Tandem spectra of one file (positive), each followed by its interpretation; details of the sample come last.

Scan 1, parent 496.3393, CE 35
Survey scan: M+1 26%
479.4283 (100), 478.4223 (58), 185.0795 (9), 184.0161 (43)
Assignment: Tentative composition C24H51NO7P+. A better scan would help confirm this. Some main peaks are unassigned, so the spectrum may be mixed. Eluted at 88.8 min.

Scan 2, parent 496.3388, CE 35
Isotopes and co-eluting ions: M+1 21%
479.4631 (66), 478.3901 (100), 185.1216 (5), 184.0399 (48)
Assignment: Tentative composition C24H51NO7P+. A better scan would help confirm this. Some main peaks are unassigned, so the spectrum may be mixed. Eluted at 89.4 min.

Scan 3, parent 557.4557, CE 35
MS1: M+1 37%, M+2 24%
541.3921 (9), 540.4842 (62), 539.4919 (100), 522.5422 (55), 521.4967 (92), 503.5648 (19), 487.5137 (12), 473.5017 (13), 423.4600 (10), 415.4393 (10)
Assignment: Tentative composition C36H61O4+. A better scan would help confirm this. Some main peaks are unassigned, so the spectrum may be mixed. Eluted at 87.9 min.

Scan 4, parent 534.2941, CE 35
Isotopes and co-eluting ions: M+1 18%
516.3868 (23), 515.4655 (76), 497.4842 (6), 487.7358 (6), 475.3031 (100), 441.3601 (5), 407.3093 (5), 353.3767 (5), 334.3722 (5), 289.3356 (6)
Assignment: Tentative composition C24H50KNO7P+. Another ion of the same compound would help confirm this. Eluted at 89.2 min.

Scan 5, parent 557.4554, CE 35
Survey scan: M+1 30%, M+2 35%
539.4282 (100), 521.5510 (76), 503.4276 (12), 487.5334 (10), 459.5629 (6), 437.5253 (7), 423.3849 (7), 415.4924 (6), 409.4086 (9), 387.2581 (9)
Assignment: Tentative composition C36H61O4+. A better scan would help confirm this. Some main peaks are unassigned, so the spectrum may be mixed. Eluted at 87.8 min.

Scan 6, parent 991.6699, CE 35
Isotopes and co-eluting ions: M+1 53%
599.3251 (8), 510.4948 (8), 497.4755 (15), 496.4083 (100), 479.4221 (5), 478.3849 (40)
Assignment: Tentative composition C48H101N2O14P2+. Another ion of the same compound would help confirm this. Confidence 0.60. Eluted at 89.2 min.

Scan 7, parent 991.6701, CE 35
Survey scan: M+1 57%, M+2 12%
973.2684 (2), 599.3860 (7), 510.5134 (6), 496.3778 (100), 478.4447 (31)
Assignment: Tentatively the lipid LPC 16:0 (C24H50NO7P, [2M+H]+). Another ion of the same compound would help confirm this. Confidence 0.51. Eluted at 89.1 min.
Assigned peaks: m/z 599.3860 C29H61O8P2+

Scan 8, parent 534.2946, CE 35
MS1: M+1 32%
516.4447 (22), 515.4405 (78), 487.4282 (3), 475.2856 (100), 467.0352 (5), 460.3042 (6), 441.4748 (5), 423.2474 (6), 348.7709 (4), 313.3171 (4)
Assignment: Tentative composition C24H50KNO7P+. Another ion of the same compound would help confirm this. Some main peaks are unassigned, so the spectrum may be mixed. Eluted at 89.2 min.

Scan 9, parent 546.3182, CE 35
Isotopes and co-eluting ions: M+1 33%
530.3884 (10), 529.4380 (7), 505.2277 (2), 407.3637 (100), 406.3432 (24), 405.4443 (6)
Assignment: Ranked ion formulas (unconfirmed): C30H48N3O2S2+ (score 0.15, explains 58%). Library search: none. Eluted at 88.2 min.

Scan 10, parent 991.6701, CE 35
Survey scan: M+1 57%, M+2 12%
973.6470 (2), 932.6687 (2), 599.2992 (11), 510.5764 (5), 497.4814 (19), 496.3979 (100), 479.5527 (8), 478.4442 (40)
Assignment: Tentative composition C48H101N2O14P2+. Another ion of the same compound would help confirm this. Confidence 0.64. Eluted at 89.1 min.
Assigned peaks: m/z 496.3979 C29H54NO5+ | m/z 497.4814 C34H61N2+

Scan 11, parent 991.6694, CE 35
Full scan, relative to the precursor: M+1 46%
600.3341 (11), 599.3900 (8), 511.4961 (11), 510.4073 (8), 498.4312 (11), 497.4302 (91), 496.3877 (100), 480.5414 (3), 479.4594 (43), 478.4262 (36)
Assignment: Tentative composition C48H101N2O14P2+. Another ion of the same compound would help confirm this. Confidence 0.63. Eluted at 89.2 min.
Assigned peaks: m/z 478.4262 C30H56NO3+ | m/z 497.4302 C29H57N2O4+ | m/z 599.3900 C29H60O10P+

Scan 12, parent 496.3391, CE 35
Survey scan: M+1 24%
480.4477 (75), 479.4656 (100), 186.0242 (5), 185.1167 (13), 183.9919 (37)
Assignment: Tentative composition C24H51NO7P+. A better scan would help confirm this. Some main peaks are unassigned, so the spectrum may be mixed. Eluted at 89.0 min.

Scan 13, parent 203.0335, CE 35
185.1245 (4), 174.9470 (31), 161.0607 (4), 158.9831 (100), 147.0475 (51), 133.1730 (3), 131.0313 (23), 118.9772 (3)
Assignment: Reads as inorganic or metal-containing ion. A better scan would help confirm this. Confidence 0.78. Eluted at 88.3 min.

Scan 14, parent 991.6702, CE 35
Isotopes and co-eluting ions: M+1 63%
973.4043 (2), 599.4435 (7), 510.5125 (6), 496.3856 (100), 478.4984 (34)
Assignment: Tentative composition C48H101N2O14P2+. Another ion of the same compound would help confirm this. Confidence 0.60. Eluted at 89.1 min.
Assigned peaks: m/z 478.4984 C32H64NO+ | m/z 496.3856 C25H54NO8+

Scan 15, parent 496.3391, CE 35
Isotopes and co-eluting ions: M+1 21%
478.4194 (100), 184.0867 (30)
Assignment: Tentative composition C24H51NO7P+. A better scan would help confirm this. Some main peaks are unassigned, so the spectrum may be mixed. Eluted at 88.8 min.

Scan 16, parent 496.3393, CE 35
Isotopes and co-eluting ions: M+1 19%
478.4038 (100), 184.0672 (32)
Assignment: Tentative composition C24H51NO7P+. A better scan would help confirm this. Some main peaks are unassigned, so the spectrum may be mixed. Eluted at 88.8 min.

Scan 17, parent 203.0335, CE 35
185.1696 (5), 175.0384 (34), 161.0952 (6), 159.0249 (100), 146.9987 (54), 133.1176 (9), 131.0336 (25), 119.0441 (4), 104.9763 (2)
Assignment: Reads as inorganic or metal-containing ion. A better scan would help confirm this. Confidence 0.78. The spectrum may be mixed. Eluted at 88.3 min.

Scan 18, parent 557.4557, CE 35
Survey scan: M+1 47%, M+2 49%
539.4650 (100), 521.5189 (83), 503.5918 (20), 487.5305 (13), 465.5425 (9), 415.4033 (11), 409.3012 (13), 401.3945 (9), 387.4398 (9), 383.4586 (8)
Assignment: Tentative composition C36H61O4+. A better scan would help confirm this. Some main peaks are unassigned, so the spectrum may be mixed. Eluted at 87.8 min.

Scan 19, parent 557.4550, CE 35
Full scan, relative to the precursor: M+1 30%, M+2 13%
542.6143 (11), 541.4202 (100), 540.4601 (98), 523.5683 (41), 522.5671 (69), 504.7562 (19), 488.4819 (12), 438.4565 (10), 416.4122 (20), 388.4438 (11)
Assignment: Tentative composition C36H61O4+. A better scan would help confirm this. Some main peaks are unassigned, so the spectrum may be mixed. Eluted at 88.0 min.

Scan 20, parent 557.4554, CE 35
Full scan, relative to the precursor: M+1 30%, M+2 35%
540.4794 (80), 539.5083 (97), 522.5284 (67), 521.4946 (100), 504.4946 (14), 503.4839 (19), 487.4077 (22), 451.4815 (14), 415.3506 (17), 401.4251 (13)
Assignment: Tentative composition C36H61O4+. A better scan would help confirm this. Some main peaks are unassigned, so the spectrum may be mixed. Eluted at 87.9 min.

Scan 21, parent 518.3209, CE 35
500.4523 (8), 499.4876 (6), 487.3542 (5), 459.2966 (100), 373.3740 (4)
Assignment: Tentative composition C24H50NNaO7P+. Another ion of the same compound would help confirm this. Some main peaks are unassigned, so the spectrum may be mixed. The spectrum may be mixed. Eluted at 89.3 min.

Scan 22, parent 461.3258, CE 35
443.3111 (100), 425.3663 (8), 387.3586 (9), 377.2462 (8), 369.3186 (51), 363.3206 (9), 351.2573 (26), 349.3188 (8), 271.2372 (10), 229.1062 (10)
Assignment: Tentative composition C28H45O5+. Eluted at 88.8 min.

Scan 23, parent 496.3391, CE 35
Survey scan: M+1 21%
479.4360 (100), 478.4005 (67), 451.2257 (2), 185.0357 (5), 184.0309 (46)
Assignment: Tentative composition C24H51NO7P+. A better scan would help confirm this. Some main peaks are unassigned, so the spectrum may be mixed. Eluted at 88.8 min.

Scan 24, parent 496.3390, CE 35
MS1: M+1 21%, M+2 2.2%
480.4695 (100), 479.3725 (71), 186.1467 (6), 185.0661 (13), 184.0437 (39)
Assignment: Tentative composition C24H51NO7P+. Some main peaks are unassigned, so the spectrum may be mixed. Eluted at 89.1 min.

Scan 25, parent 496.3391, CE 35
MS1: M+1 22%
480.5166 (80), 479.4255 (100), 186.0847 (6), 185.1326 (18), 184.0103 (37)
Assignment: Tentative composition C24H51NO7P+. A better scan would help confirm this. Some main peaks are unassigned, so the spectrum may be mixed. Eluted at 89.0 min.

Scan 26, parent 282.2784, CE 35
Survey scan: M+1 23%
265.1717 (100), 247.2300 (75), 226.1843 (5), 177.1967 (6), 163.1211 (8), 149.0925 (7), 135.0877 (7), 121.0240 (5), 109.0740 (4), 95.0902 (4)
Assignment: Tentative composition C18H36NO+. A better scan would help confirm this. Some main peaks are unassigned, so the spectrum may be mixed. Eluted at 89.4 min.

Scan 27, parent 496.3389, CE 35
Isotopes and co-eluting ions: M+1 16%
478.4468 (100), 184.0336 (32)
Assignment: Tentative composition C24H51NO7P+. A better scan would help confirm this. Some main peaks are unassigned, so the spectrum may be mixed. Eluted at 88.8 min.

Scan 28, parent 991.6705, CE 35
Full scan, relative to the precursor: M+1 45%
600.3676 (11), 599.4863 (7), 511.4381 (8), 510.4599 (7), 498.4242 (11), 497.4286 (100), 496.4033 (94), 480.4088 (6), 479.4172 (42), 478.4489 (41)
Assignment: Tentatively the lipid LPC 16:0 (C24H50NO7P, [2M+H]+). Another ion of the same compound would help confirm this. Confidence 0.65. Eluted at 89.3 min.
Assigned peaks: m/z 496.4033 C26H60NO3P2+ | m/z 599.4863 C35H67O7+

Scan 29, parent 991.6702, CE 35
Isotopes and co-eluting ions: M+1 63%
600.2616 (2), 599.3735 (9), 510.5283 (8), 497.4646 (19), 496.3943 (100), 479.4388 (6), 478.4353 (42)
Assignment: Tentative composition C48H101N2O14P2+. Another ion of the same compound would help confirm this. Confidence 0.53. Eluted at 89.1 min.
Assigned peaks: m/z 496.3943 C36H50N+

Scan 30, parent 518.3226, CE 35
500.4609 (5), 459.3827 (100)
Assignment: Tentative composition C24H50NNaO7P+. Another ion of the same compound would help confirm this. Some main peaks are unassigned, so the spectrum may be mixed. The spectrum may be mixed. Eluted at 89.3 min.

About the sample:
Listed for the study as a whole: Petroselinum crispum, blank sample
Instrument: LTQ-FT (Thermo Fisher Scientific)
Sample: cultivar: Paramount; treatment: cultivation shelf grown; organism: Petroselinum crispum
Title: LC-MS analysis of parsley
Repository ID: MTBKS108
